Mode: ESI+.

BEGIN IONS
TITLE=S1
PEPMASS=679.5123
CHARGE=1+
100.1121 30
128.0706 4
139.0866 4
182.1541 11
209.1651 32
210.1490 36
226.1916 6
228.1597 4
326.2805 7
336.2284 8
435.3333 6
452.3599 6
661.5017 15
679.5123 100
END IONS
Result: Tentatively O=C1CCCCC(=O)NCCCCCCNC(=O)CCCCC(=O)NCCCCCCNC(=O)CCCCC(=O)NCCCCCCN1 or a related isomer (C36H66N6O6, [M+H]+). Elutes at 5.4 min.
Possible structures for C36H66N6O6 [M+H]+ (probability): 35% O=C1CCCCC(=O)NCCCCCCNC(=O)CCCCC(=O)NCCCCCCNC(=O)CCCCC(=O)NCCCCCCN1; 65% not listed
Annotated peaks: 679.5123 C36H67N6O6+ precursor; 661.5017 C36H65N6O5+ (loss of H2O); 452.3599 C24H46N5O3+; 435.3333 C24H43N4O3+; 336.2284 C18H30N3O3+; 326.2805 C18H36N3O2+; 228.1597 C12H22NO3+; 226.1916 C12H24N3O+; 210.1490 C12H20NO2+; 209.1651 C12H21N2O+; 182.1541 C11H20NO+; 139.0866 C7H11N2O+; 128.0706 C6H10NO2+; 100.1121 C6H14N+

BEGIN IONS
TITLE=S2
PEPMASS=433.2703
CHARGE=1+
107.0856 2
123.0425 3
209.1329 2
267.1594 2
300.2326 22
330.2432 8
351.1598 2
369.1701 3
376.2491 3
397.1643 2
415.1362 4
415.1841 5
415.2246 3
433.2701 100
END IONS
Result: Tentative composition C24H37N2O5+. This scan alone may not settle the call. Elutes at 5.5 min.
Possible structures for C24H36N2O5 [M+H]+ (probability): 32% CC12CCC(=NOCC(=O)NCC(=O)O)C=C1CCC1C2CCC2(C)C1CCC2(C)O; 4% CC12CC=C(NOCC(=O)NCC(=O)O)C=C1CCC1C2CCC2(C)C1CCC2(C)O; 64% not listed
Annotated peaks: 433.2701 C24H37N2O5+ precursor; 376.2491 C22H34NO4+ (loss of C2H3NO); 330.2432 C21H32NO2+ (loss of C3H5NO3); 300.2326 C20H30NO+ (loss of C4H7NO4); 267.1594 C15H23O4+ (loss of C9H14N2O); 209.1329 C16H17+; 107.0856 C8H11+

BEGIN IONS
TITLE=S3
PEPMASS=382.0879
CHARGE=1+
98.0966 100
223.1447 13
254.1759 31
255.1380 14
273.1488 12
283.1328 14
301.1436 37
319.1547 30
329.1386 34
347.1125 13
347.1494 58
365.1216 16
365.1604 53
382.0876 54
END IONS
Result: Fragments with one fitting formula: 98.0966 C6H12N+. No formula scored well. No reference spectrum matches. Elutes at 5.5 min.

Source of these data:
Source given for the study: environmental samples
Acquired on: Q Exactive
Preparation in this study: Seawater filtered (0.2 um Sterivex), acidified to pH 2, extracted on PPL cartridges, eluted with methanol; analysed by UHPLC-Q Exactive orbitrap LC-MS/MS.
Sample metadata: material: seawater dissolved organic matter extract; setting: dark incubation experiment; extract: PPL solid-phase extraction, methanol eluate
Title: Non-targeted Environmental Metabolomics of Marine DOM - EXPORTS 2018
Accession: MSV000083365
